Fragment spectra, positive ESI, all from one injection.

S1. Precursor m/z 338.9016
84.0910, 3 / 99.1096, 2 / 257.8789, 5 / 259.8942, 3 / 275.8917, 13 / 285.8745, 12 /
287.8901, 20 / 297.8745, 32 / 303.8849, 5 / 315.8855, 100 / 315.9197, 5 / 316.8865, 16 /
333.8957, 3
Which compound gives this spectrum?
Likely inorganic or metal-containing ion. Estimated probability 0.80. It comes off at 811 s.

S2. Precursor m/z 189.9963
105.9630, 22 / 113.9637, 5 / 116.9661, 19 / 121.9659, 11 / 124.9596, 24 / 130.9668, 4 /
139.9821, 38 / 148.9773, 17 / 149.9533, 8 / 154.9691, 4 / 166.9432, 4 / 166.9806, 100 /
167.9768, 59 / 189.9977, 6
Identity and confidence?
Likely inorganic or metal-containing ion. Estimated probability 0.80. It comes off at 806 s.

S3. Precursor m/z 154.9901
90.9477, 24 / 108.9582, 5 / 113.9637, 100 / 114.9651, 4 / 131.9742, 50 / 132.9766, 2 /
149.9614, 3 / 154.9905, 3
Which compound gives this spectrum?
Likely inorganic or metal-containing ion. Estimated probability 0.80. It comes off at 813 s.

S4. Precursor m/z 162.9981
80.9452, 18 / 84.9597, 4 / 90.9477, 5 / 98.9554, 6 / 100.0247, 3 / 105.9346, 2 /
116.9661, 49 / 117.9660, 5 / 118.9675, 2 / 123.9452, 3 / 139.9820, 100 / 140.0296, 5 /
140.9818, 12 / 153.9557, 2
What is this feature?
Likely inorganic or metal-containing ion. Estimated probability 0.80. It comes off at 811 s.

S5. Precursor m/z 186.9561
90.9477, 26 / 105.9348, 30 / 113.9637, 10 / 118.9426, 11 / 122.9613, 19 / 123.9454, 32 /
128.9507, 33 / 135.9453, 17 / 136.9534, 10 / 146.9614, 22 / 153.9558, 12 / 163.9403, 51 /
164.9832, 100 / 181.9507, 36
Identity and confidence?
Likely inorganic or metal-containing ion. Estimated probability 0.80. It comes off at 808 s.

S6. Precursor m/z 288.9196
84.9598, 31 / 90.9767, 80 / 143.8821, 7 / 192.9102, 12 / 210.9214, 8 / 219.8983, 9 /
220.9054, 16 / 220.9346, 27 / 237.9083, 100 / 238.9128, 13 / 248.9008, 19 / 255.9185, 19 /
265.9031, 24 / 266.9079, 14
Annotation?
Likely inorganic or metal-containing ion. Estimated probability 0.80. It comes off at 810 s.

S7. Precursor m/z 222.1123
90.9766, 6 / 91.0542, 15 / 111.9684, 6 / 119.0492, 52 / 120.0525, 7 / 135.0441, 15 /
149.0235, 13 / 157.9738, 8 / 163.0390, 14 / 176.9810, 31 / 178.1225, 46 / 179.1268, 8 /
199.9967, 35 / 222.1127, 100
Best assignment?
Best ion formula, uncertain: C12H16NO3+. Estimated probability 0.69. It comes off at 809 s.
Fragment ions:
  91.0542 C7H7+ (C5H9NO3 lost)
  119.0492 C8H7O+ (C4H9NO2 lost)
  135.0441 C8H7O2+ (C4H9NO lost)
  149.0235 C8H5O3+ (C4H11N lost)
  163.0390 C9H7O3+ (C3H9N lost)
  178.1225 C11H16NO+ (CO2 lost)
  222.1127 C12H16NO3+ precursor

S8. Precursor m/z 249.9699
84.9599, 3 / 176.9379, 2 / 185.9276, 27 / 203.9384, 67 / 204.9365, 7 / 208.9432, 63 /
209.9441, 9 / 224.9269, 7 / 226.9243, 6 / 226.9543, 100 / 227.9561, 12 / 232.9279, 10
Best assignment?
Likely inorganic or metal-containing ion. Estimated probability 0.80. It comes off at 814 s.

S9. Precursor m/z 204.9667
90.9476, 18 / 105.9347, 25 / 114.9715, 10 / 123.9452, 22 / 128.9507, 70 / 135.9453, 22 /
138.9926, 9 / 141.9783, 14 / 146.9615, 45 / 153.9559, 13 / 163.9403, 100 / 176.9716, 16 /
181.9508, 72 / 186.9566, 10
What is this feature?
Likely inorganic or metal-containing ion. Estimated probability 0.80. It comes off at 812 s.

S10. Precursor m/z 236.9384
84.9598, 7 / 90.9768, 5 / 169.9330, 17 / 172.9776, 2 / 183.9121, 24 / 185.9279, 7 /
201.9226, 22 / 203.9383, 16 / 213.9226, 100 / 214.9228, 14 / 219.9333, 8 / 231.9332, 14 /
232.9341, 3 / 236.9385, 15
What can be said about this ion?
Likely inorganic or metal-containing ion. Estimated probability 0.80. It comes off at 810 s.

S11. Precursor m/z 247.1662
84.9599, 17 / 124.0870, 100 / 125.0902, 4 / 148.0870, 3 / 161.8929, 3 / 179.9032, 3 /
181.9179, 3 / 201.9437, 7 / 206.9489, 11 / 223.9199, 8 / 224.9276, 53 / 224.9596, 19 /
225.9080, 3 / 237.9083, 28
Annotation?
Best ion formula, uncertain: C12H19N6+. A better scan would help confirm this. Much of the strong signal is not assigned to this ion. It comes off at 813 s.

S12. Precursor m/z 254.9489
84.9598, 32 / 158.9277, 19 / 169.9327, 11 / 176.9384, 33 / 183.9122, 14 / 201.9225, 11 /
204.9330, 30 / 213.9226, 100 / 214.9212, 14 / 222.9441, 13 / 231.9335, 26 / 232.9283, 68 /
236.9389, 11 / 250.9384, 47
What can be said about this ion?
Likely inorganic or metal-containing ion. Estimated probability 0.80. It comes off at 809 s.

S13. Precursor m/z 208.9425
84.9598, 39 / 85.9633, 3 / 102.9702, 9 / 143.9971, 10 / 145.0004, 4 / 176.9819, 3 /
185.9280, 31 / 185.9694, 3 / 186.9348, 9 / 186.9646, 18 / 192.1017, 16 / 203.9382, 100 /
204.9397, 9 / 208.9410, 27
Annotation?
Likely inorganic or metal-containing ion. Estimated probability 0.80. It comes off at 813 s.

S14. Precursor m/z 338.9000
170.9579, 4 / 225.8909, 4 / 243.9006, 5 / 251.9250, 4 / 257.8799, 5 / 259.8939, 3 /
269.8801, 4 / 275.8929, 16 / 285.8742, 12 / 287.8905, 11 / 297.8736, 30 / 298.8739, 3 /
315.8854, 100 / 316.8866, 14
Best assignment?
Likely inorganic or metal-containing ion. Estimated probability 0.80. It comes off at 806 s.

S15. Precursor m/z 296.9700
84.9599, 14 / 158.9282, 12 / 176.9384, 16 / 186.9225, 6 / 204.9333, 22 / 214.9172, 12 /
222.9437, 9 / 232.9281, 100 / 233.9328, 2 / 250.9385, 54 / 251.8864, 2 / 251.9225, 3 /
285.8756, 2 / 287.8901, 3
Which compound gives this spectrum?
Likely inorganic or metal-containing ion. Estimated probability 0.80. It comes off at 812 s.

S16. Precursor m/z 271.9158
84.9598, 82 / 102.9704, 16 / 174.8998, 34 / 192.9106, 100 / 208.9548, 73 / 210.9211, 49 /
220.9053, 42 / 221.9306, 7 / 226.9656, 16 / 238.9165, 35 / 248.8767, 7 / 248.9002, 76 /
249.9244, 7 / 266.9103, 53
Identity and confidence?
Likely inorganic or metal-containing ion. Estimated probability 0.80. It comes off at 810 s.

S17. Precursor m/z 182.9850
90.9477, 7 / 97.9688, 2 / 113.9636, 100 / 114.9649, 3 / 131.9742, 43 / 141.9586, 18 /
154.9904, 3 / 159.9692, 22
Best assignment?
Likely inorganic or metal-containing ion. Estimated probability 0.80. It comes off at 809 s.

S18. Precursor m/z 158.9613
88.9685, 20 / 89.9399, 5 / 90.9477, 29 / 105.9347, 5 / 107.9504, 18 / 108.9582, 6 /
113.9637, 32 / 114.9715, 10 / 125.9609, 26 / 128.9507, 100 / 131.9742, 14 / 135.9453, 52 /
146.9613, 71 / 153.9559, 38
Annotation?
Likely inorganic or metal-containing ion. Estimated probability 0.80. It comes off at 805 s.

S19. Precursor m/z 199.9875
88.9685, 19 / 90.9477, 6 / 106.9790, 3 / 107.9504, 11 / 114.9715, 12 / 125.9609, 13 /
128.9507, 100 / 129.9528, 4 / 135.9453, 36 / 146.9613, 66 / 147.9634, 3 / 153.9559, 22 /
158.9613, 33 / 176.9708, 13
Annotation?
Likely inorganic or metal-containing ion. Estimated probability 0.80. It comes off at 812 s.

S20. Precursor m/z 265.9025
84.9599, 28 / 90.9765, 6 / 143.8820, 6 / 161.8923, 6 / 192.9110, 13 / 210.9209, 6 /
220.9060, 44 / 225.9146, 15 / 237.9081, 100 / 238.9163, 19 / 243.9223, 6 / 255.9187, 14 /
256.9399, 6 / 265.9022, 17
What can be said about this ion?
Likely inorganic or metal-containing ion. Estimated probability 0.80. It comes off at 814 s.

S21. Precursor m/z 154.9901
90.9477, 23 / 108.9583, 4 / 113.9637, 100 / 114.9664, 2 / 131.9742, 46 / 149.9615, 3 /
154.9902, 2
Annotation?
Likely inorganic or metal-containing ion. Estimated probability 0.80. It comes off at 808 s.

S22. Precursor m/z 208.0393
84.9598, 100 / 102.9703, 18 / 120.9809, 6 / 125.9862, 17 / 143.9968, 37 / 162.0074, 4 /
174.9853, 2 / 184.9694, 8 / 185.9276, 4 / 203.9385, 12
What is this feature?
Likely calcium adduct ion: CaC7H10N3O2+. Estimated probability 0.80. It comes off at 807 s.

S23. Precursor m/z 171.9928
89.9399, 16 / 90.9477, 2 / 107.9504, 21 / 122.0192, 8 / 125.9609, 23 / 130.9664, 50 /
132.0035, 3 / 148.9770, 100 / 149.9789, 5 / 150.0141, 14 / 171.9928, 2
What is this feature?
Likely inorganic or metal-containing ion. Estimated probability 0.80. It comes off at 814 s.

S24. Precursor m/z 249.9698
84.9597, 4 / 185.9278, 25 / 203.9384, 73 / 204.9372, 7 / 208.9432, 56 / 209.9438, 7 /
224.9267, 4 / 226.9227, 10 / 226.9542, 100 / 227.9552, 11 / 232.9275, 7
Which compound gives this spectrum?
Likely inorganic or metal-containing ion. Estimated probability 0.80. It comes off at 809 s.

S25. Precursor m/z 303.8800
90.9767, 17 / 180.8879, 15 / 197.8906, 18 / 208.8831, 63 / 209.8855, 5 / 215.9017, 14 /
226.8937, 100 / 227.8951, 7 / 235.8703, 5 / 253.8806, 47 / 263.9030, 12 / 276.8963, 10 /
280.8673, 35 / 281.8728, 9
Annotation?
Likely inorganic or metal-containing ion. Estimated probability 0.80. It comes off at 808 s.

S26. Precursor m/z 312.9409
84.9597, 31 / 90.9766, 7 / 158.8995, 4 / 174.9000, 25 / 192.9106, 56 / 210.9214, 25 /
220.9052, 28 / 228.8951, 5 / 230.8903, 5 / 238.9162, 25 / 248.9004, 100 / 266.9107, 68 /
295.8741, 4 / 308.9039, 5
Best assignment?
Likely inorganic or metal-containing ion. Estimated probability 0.80. It comes off at 812 s.

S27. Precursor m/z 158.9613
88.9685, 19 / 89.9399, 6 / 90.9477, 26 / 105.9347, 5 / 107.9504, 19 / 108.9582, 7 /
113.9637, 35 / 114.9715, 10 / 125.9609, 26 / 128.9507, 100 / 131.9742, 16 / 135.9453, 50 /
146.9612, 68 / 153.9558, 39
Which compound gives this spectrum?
Likely inorganic or metal-containing ion. Estimated probability 0.80. It comes off at 811 s.

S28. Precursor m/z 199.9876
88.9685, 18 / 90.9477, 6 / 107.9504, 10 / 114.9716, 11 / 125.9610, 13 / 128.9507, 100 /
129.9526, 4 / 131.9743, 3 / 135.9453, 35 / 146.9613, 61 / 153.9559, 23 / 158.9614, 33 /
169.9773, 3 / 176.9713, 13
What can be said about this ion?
Likely inorganic or metal-containing ion. Estimated probability 0.80. It comes off at 806 s.

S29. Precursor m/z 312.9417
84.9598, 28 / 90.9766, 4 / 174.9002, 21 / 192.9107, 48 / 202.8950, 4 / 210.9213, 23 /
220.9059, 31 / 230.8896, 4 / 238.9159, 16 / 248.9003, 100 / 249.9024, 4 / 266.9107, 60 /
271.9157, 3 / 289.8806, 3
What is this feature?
Likely inorganic or metal-containing ion. Estimated probability 0.80. It comes off at 806 s.

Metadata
Acquired on: Q Exactive
Run details: run type: blank; method: positive mode
Study: Marine DOM Hawaii K-Bay Survey
